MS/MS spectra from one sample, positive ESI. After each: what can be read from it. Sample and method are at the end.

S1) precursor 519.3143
447.294  100.0 (C21H44NaO8+ loss of C3H4O2)
519.315  56.3 (C24H48NaO10+ (precursor))
448.297  22.3
447.243  6.4
447.217  5.0
ID: C24H48NaO10+; most likely C24H48O10 as [M+Na]+. No structure assigned. Likely class: Carboxylic acids and derivatives. Confidence 0.85. tR 787 s.
Possible structures for C24H48O10 [M+Na]+ (probability): CC(O)COC(C)COC(C)COC(C)COC(C)COC(C)COC(C)COCCC(=O)O, p=0.22; CC(O)COC(C)COC(C)COC(C)COC(C)COC(C)COC(C)COC(C)C(=O)O (in silico), p=0.04; CCCCCCCOCCOCCOCCOCCOCCOCCOCCOCCC(=O)O, p=0.03; CC(CO)OCC(C)OCC(C)OCC(C)OCC(C)OCC(C)OCC(C)OCCC(=O)O (in silico), p=0.03; something else, p=0.68

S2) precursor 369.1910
253.107  100.0 (C13H17O5+ loss of C6H12O2)
293.138  86.2 (C16H21O5+ loss of C3H8O2)
149.023  48.4 (C8H5O3+)
189.055  21.9 (C11H9O3+ loss of C8H20O4)
167.034  19.0 (C8H7O4+)
207.065  18.0 (C11H11O4+ loss of C8H18O3)
59.049  11.7 (C3H7O+)
163.039  4.1 (C9H7O3+)
193.049  3.3
235.095  3.3
ID: C19H29O7+; most likely C19H28O7 as [M+H]+. No structure assigned. Confidence 0.76. tR 787 s.

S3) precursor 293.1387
253.107  100.0 (C13H17O5+ loss of C3H4)
149.023  37.2 (C8H5O3+ loss of C8H16O2)
189.055  30.3 (C11H9O3+ loss of C5H12O2)
293.138  30.0 (C16H21O5+ (precursor))
167.034  6.4 (C8H7O4+ loss of C8H14O)
207.065  3.2
ID: Best ion formula, uncertain: C16H21O5+. Confidence 0.78. tR 787 s.

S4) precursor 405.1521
405.153  100.0 (C19H26NaO8+ (precursor))
289.069  12.9 (C13H14NaO6+ loss of C6H12O2)
305.100  12.1 (C14H18NaO6+ loss of C5H8O2)
333.130  8.6 (C16H22NaO6+ loss of C3H4O2)
139.074  4.0 (C6H12NaO2+)
121.101  2.6 (C9H13+)
119.085  2.4 (C9H11+)
107.085  2.2 (C8H11+)
373.242  2.0
133.101  1.9 (C10H13+)
165.091  1.9 (C10H13O2+)
157.101  1.8 (C12H13+)
161.096  1.7 (C11H13O+)
109.064  1.7 (C7H9O+)
123.081  1.7 (C8H11O+)
135.080  1.7 (C9H11O+)
287.202  1.6
159.080  1.6 (C11H11O+)
ID: C19H26NaO8+; most likely C19H26O8 as [M+Na]+. No structure assigned. Confidence 0.77. tR 788 s.

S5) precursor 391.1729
391.173  100.0 (C19H28NaO7+ (precursor))
149.023  11.7 (C8H5O3+)
305.102  3.6
139.074  2.5 (C6H12NaO2+)
275.092  2.0
157.102  1.4 (C12H13+)
305.065  1.4
119.086  1.3 (C9H11+)
135.081  1.2 (C9H11O+)
177.091  1.2 (C11H13O2+)
331.198  1.2
245.119  1.1
149.096  1.1 (C10H13O+)
107.086  1.1 (C8H11+)
121.065  1.1 (C8H9O+)
121.102  1.1 (C9H13+)
373.205  1.1
109.065  1.0 (C7H9O+)
ID: Best ion formula, uncertain: C19H28NaO7+. This scan alone may not settle the call. Confidence 0.81. tR 788 s.

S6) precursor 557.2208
281.100  100.0 (C12H18NaO6+)
367.137  53.8 (C16H24NaO8+ loss of C8H14O5)
195.063  41.7 (C8H12NaO4+)
299.110  41.1 (C12H20NaO7+)
385.147  24.9 (C16H26NaO9+ loss of C8H12O4)
213.074  22.3 (C8H14NaO5+)
453.173  13.6 (C20H30NaO10+ loss of C4H8O3)
471.184  11.7 (C20H32NaO11+ loss of C4H6O2)
557.218  9.3 (C24H38NaO13+ (precursor))
ID: Likely CC(O)CC(=O)OC(C)CC(=O)OC(C)CC(=O)OC(C)CC(=O)OC(C)CC(=O)OC(C)CC(=O)O (C24H38O13, [M+Na]+). Likely class: Carboxylic acids and derivatives. Confidence 0.79. tR 791 s.
Possible structures for C24H38O13 [M+Na]+ (probability): CC(O)CC(=O)OC(C)CC(=O)OC(C)CC(=O)OC(C)CC(=O)OC(C)CC(=O)OC(C)CC(=O)O, p=0.79; something else, p=0.21

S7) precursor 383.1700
149.023  100.0 (C8H5O3+)
167.034  53.3 (C8H7O4+)
249.076  32.1 (C13H13O5+ loss of C6H14O3)
253.107  30.4 (C13H17O5+ loss of C6H10O3)
307.117  29.2 (C16H19O6+ loss of C3H8O2)
59.049  26.0 (C3H7O+)
267.086  18.0 (C13H15O6+ loss of C6H12O2)
207.065  16.8 (C11H11O4+ loss of C8H16O4)
189.054  13.7 (C11H9O3+ loss of C8H18O5)
293.137  11.8
185.045  7.4 (C8H9O5+ loss of C11H18O3)
131.071  5.6 (C6H11O3+)
221.082  5.1 (C12H13O4+ loss of C7H14O4)
69.070  3.8
133.102  3.6
163.040  3.3
337.219  3.2
159.082  3.2
ID: C19H27O8+; most likely C19H26O8 as [M+H]+. No structure assigned. Confidence 0.83. tR 793 s.

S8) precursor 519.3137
447.293  100.0 (C21H44NaO8+ loss of C3H4O2)
519.314  60.4 (C24H48NaO10+ (precursor))
448.296  21.5
149.027  3.2
ID: C24H48NaO10+; most likely C24H48O10 as [M+Na]+. No structure assigned. Likely class: Carboxylic acids and derivatives. Confidence 0.85. tR 795 s.
Possible structures for C24H48O10 [M+Na]+ (probability): CC(O)COC(C)COC(C)COC(C)COC(C)COC(C)COC(C)COCCC(=O)O, p=0.22; CC(O)COC(C)COC(C)COC(C)COC(C)COC(C)COC(C)COC(C)C(=O)O (in silico), p=0.04; CCCCCCCOCCOCCOCCOCCOCCOCCOCCOCCC(=O)O, p=0.03; CC(CO)OCC(C)OCC(C)OCC(C)OCC(C)OCC(C)OCC(C)OCCC(=O)O (in silico), p=0.03; something else, p=0.68

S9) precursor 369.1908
253.107  100.0 (C13H17O5+ loss of C6H12O2)
149.023  66.7 (C8H5O3+)
293.139  56.1 (C16H21O5+ loss of C3H8O2)
167.034  30.5 (C8H7O4+)
163.039  30.1 (C9H7O3+)
59.049  25.4 (C3H7O+)
193.050  19.2 (C10H9O4+ loss of C9H20O3)
207.065  18.2 (C11H11O4+ loss of C8H18O3)
117.055  14.4 (C5H9O3+)
189.055  13.1 (C11H9O3+ loss of C8H20O4)
279.122  12.6 (C15H19O5+ loss of C4H10O2)
283.081  7.0 (C13H15O7+ loss of C6H14)
235.096  4.7 (C13H15O4+ loss of C6H14O3)
185.045  4.1 (C8H9O5+ loss of C11H20O2)
69.070  3.9
ID: C19H29O7+; most likely C19H28O7 as [M+H]+. No structure assigned. Confidence 0.77. tR 795 s.

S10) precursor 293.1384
253.107  100.0 (C13H17O5+ loss of C3H4)
149.023  35.2 (C8H5O3+ loss of C8H16O2)
293.138  30.5 (C16H21O5+ (precursor))
189.055  29.2 (C11H9O3+ loss of C5H12O2)
167.034  5.1 (C8H7O4+ loss of C8H14O)
207.065  3.6
ID: Best ion formula, uncertain: C16H21O5+. Confidence 0.78. tR 796 s.

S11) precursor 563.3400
505.335  100.0 (C24H50NaO9+ loss of C2H2O2)
506.354  23.1
371.205  17.5 (C17H32NaO7+ loss of C9H20O4)
429.256  14.1
447.295  10.8 (C23H43O8+ loss of C3H9NaO3)
505.276  8.5
389.255  8.0 (C20H37O7+ loss of C6H15NaO4)
491.321  7.6 (C25H47O9+ loss of CH5NaO2)
505.244  6.2
331.214  5.3
255.088  4.0
273.170  4.0
313.166  3.9
545.349  3.8
149.024  3.1
ID: C26H52NaO11+; most likely C26H52O11 as [M+Na]+. No structure assigned. Confidence 0.74. tR 801 s.
Possible structures for C26H52O11 [M+Na]+ (probability): CC(O)COC(C)COC(C)COC(C)COC(C)COC(C)COC(C)COC(C)COCC(=O)O (in silico), p=0.09; CC(CO)OCC(C)OCC(C)OCC(C)OCC(C)OCC(C)OCC(C)OCC(C)OCC(=O)O (in silico), p=0.06; something else, p=0.85

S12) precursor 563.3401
505.335  100.0 (C24H50NaO9+ loss of C2H2O2)
506.339  24.9
371.204  16.7 (C17H32NaO7+ loss of C9H20O4)
429.245  13.9 (C20H38NaO8+ loss of C6H14O3)
447.294  13.7 (C23H43O8+ loss of C3H9NaO3)
389.250  9.1 (C18H38NaO7+ loss of C8H14O4)
331.213  8.2
505.274  8.0
487.299  5.4
313.165  4.4
447.135  3.9
331.175  3.7
273.168  3.6
545.350  3.5
372.211  3.4
491.331  3.3
349.132  3.1
ID: C26H52NaO11+; most likely C26H52O11 as [M+Na]+. No structure assigned. Confidence 0.79. tR 802 s.
Possible structures for C26H52O11 [M+Na]+ (probability): CC(O)COC(C)COC(C)COC(C)COC(C)COC(C)COC(C)COC(C)COCC(=O)O (in silico), p=0.09; CC(CO)OCC(C)OCC(C)OCC(C)OCC(C)OCC(C)OCC(C)OCC(C)OCC(=O)O (in silico), p=0.06; something else, p=0.85

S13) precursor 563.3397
505.335  100.0 (C24H50NaO9+ loss of C2H2O2)
506.338  28.3
447.295  13.1 (C23H43O8+ loss of C3H9NaO3)
371.204  12.2 (C17H32NaO7+ loss of C9H20O4)
429.245  10.8 (C20H38NaO8+ loss of C6H14O3)
331.211  7.9 (C17H31O6+)
389.253  7.5 (C20H37O7+ loss of C6H15NaO4)
273.166  5.7
505.273  5.0
505.241  5.0
313.163  4.3 (C14H26NaO6+)
149.023  3.3
487.299  3.3
ID: C26H52NaO11+; most likely C26H52O11 as [M+Na]+. No structure assigned. Confidence 0.80. tR 811 s.
Possible structures for C26H52O11 [M+Na]+ (probability): CC(O)COC(C)COC(C)COC(C)COC(C)COC(C)COC(C)COC(C)COCC(=O)O (in silico), p=0.09; CC(CO)OCC(C)OCC(C)OCC(C)OCC(C)OCC(C)OCC(C)OCC(C)OCC(=O)O (in silico), p=0.06; something else, p=0.85

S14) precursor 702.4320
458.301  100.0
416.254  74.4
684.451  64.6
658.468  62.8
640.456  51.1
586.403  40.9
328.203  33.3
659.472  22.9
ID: Best ion formula, uncertain: C38H60N3O9+. This scan alone may not settle the call. tR 825 s.

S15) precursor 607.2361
255.084  100.0 (C10H16NaO6+)
149.023  93.6 (C8H5O3+)
491.166  70.5
193.049  69.9 (C10H9O4+)
393.152  63.5 (C18H26NaO8+)
385.091  44.7
189.055  41.6 (C11H9O3+)
295.117  40.9 (C15H19O6+)
429.117  39.7
375.141  37.4 (C18H24NaO7+)
281.102  32.8 (C14H17O6+)
341.065  31.2
227.052  23.8 (C8H12NaO6+)
375.070  22.0
353.157  21.6 (C16H26NaO7+)
359.076  21.6
309.133  16.5 (C16H21O6+)
277.068  16.1 (C12H14NaO6+)
ID: C28H40NaO13+; most likely C28H40O13 as [M+Na]+. No structure assigned. Confidence 0.77. tR 831 s.

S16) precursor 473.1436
385.092  100.0 (C20H17O8+ loss of C4H8O2)
149.023  99.0 (C8H5O3+)
341.065  72.5 (C18H13O7+ loss of C6H12O3)
193.049  68.1 (C10H9O4+)
429.118  53.8 (C22H21O9+ loss of C2H4O)
359.076  50.0 (C18H15O8+ loss of C6H10O2)
473.143  19.7 (C24H25O10+ (precursor))
175.039  15.2 (C10H7O3+)
219.065  5.1 (C12H11O4+)
263.091  4.6 (C14H15O5+)
275.110  4.0
385.050  3.8
133.029  3.3
343.080  3.2
ID: Tentatively O=C1OCCOCCOC(=O)c2cccc(c2)C(=O)OCCOCCOC(=O)c2cccc1c2 or a related isomer (C24H24O10, [M+H]+). Likely class: Carboxylic acids and derivatives. Confidence 0.52. tR 832 s.
Possible structures for C24H24O10 [M+H]+ (probability): O=C1OCCOCCOC(=O)c2ccc(cc2)C(=O)OCCOCCOC(=O)c2ccc1cc2, p=0.30; O=C1OCCOCCOC(=O)c2cccc(c2)C(=O)OCCOCCOC(=O)c2cccc1c2, p=0.10; O=C1OCCOCCOC(=O)c2ccccc2C(=O)OCCOCCOC(=O)c2ccccc21, p=0.05; something else, p=0.55

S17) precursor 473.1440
149.023  100.0 (C8H5O3+)
385.092  97.1 (C20H17O8+ loss of C4H8O2)
341.066  68.7 (C18H13O7+ loss of C6H12O3)
193.050  68.5 (C10H9O4+)
359.076  48.6 (C18H15O8+ loss of C6H10O2)
429.118  48.2 (C22H21O9+ loss of C2H4O)
473.144  19.2 (C24H25O10+ (precursor))
175.039  16.0 (C10H7O3+)
386.095  8.7
342.068  6.0
219.065  5.6 (C12H11O4+)
150.027  4.5
263.091  4.4 (C14H15O5+)
275.110  4.4
360.080  3.9
430.121  3.8
133.028  3.5
194.053  3.1
ID: Tentatively O=C1OCCOCCOC(=O)c2cccc(c2)C(=O)OCCOCCOC(=O)c2cccc1c2 or a related isomer (C24H24O10, [M+H]+). Likely class: Carboxylic acids and derivatives. Confidence 0.52. tR 834 s.
Possible structures for C24H24O10 [M+H]+ (probability): O=C1OCCOCCOC(=O)c2ccc(cc2)C(=O)OCCOCCOC(=O)c2ccc1cc2, p=0.30; O=C1OCCOCCOC(=O)c2cccc(c2)C(=O)OCCOCCOC(=O)c2cccc1c2, p=0.10; O=C1OCCOCCOC(=O)c2ccccc2C(=O)OCCOCCOC(=O)c2ccccc21, p=0.05; something else, p=0.55

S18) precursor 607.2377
149.023  100.0 (C8H5O3+)
193.049  85.9 (C10H9O4+)
295.117  82.1 (C15H19O6+)
255.085  68.1 (C12H15O6+)
189.055  51.5 (C11H9O3+)
385.092  30.5
491.153  27.6 (C22H28NaO11+ loss of C6H12O2)
341.066  26.3
393.152  24.4 (C18H26NaO8+)
429.117  22.4
227.053  20.0 (C8H12NaO6+)
281.101  18.3 (C14H17O6+)
233.081  16.1 (C13H13O4+)
309.133  13.2 (C16H21O6+)
607.234  12.7 (C28H40NaO13+ (precursor))
375.140  12.1
359.075  10.1
473.144  10.1
ID: Best ion formula, uncertain: C28H40NaO13+. This scan alone may not settle the call. Confidence 0.68. tR 834 s.

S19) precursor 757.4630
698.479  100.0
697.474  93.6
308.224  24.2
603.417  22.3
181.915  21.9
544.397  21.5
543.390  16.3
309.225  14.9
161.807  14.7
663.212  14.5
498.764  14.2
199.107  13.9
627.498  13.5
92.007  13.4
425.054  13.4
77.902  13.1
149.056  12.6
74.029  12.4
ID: Best ion formula, uncertain: C42H65N2O10+. This scan alone may not settle the call. tR 834 s.

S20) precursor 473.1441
149.023  100.0 (C8H5O3+)
385.092  88.9 (C20H17O8+ loss of C4H8O2)
193.050  72.2 (C10H9O4+)
341.066  67.5 (C18H13O7+ loss of C6H12O3)
359.076  46.8 (C18H15O8+ loss of C6H10O2)
429.118  43.1 (C22H21O9+ loss of C2H4O)
175.039  18.0 (C10H7O3+)
386.095  15.7
473.144  14.3 (C24H25O10+ (precursor))
342.069  11.1
430.121  8.3
360.080  6.6
150.027  6.3
194.053  4.8
219.065  4.8 (C12H11O4+)
263.091  4.3 (C14H15O5+)
133.028  3.3
343.081  3.2
ID: Tentatively O=C1OCCOCCOC(=O)c2cccc(c2)C(=O)OCCOCCOC(=O)c2cccc1c2 or a related isomer (C24H24O10, [M+H]+). Likely class: Carboxylic acids and derivatives. Confidence 0.52. tR 841 s.
Possible structures for C24H24O10 [M+H]+ (probability): O=C1OCCOCCOC(=O)c2ccc(cc2)C(=O)OCCOCCOC(=O)c2ccc1cc2, p=0.30; O=C1OCCOCCOC(=O)c2cccc(c2)C(=O)OCCOCCOC(=O)c2cccc1c2, p=0.10; O=C1OCCOCCOC(=O)c2ccccc2C(=O)OCCOCCOC(=O)c2ccccc21, p=0.05; something else, p=0.55

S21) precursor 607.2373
149.023  100.0 (C8H5O3+)
193.050  73.1 (C10H9O4+)
227.053  66.0 (C8H12NaO6+)
385.092  56.3
429.118  50.9
281.102  46.0 (C14H17O6+)
341.066  38.4
325.126  31.8 (C14H22NaO7+)
189.055  26.5 (C11H9O3+)
473.145  21.3
295.118  19.7 (C15H19O6+)
255.086  19.2 (C12H15O6+)
491.156  18.3
309.134  16.7 (C16H21O6+)
403.174  15.0 (C22H27O7+)
359.076  13.9
233.081  10.1 (C13H13O4+)
171.044  6.5 (C11H7O2+)
ID: C28H40NaO13+; most likely C28H40O13 as [M+Na]+. No structure assigned. This scan alone may not settle the call. Confidence 0.75. tR 842 s.

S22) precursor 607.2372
149.023  100.0 (C8H5O3+)
193.049  76.9 (C10H9O4+)
227.053  65.1 (C8H12NaO6+)
385.092  57.8
429.118  52.1
281.102  45.1 (C14H17O6+)
341.066  40.5
325.125  30.7 (C14H22NaO7+)
189.055  23.4 (C11H9O3+)
473.144  23.2
359.076  20.1
295.118  19.9 (C15H19O6+)
491.156  16.9
255.086  16.3 (C12H15O6+)
309.134  15.8 (C16H21O6+)
403.173  14.6 (C20H28NaO7+)
607.239  13.1 (C28H40NaO13+ (precursor))
233.081  9.2 (C13H13O4+)
ID: C28H40NaO13+; most likely C28H40O13 as [M+Na]+. No structure assigned. This scan alone may not settle the call. Confidence 0.73. tR 843 s.

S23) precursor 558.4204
59.049  100.0 (C3H7O+)
117.091  73.3 (C6H13O2+)
149.023  44.8 (C8H5O3+)
189.055  23.4 (C11H9O3+)
193.050  16.4 (C10H9O4+)
131.070  10.4 (C6H11O3+)
175.133  10.1 (C9H19O3+)
341.069  8.6
115.075  7.9 (C6H11O2+)
57.033  7.6 (C3H5O+)
99.081  7.4 (C6H11O+)
207.064  7.0 (C11H11O4+)
184.073  6.9
219.272  5.8
220.127  5.4
139.112  5.2 (C9H15O+)
ID: Likely PPG (9), CC(O)COC(C)COC(C)COC(C)COC(C)COC(C)COC(C)COC(C)COC(C)CO (C27H56O10, [M+NH4]+). Likely class: Organooxygen compounds. Confidence 0.86. tR 844 s.
Possible structures for C27H56O10 [M+NH4]+ (probability): PPG (9), CC(O)COC(C)COC(C)COC(C)COC(C)COC(C)COC(C)COC(C)COC(C)CO, p=0.86; something else, p=0.14

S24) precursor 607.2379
295.118  100.0 (C15H19O6+)
193.050  94.1 (C10H9O4+)
149.023  89.6 (C8H5O3+)
189.055  50.1 (C11H9O3+)
255.086  43.2 (C12H15O6+)
341.066  20.8
385.092  15.7
227.053  11.5 (C8H12NaO6+)
233.081  11.1 (C13H13O4+)
429.118  8.9
281.101  6.3 (C14H17O6+)
133.028  4.9 (C8H5O2+)
359.077  4.7
443.135  4.0
251.091  3.7
325.125  3.5
473.143  3.4
207.066  3.0
ID: Best ion formula, uncertain: C28H40NaO13+. This scan alone may not settle the call. Confidence 0.61. tR 851 s.

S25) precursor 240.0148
207.989  100.0 (C9H6NOS2+ loss of CH4O)
179.994  94.2 (C8H6NS2+ (*CSc1nc2ccccc2s1))
240.015  31.2 (C10H10NO2S2+ (precursor))
198.004  7.0 (C8H8NOS2+ loss of C2H2O)
ID: Likely methyl 2-(1,3-benzothiazol-2-ylsulfanyl)acetate, COC(=O)CSc1nc2ccccc2s1 (C10H9NO2S2, [M+H]+). Likely class: Benzothiazoles. Confidence 0.80. tR 856 s.
Possible structures for C10H9NO2S2 [M+H]+ (probability): methyl 2-(1,3-benzothiazol-2-ylsulfanyl)acetate, COC(=O)CSc1nc2ccccc2s1, p=0.80; something else, p=0.20

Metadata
Source given for the study: environmental samples
MS platform: Q Exactive
Preparation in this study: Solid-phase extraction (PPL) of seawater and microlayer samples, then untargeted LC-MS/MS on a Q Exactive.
Extract: solid-phase extraction (PPL)
Material: total organic matter
Setting: seaspray mesocosm
Dataset: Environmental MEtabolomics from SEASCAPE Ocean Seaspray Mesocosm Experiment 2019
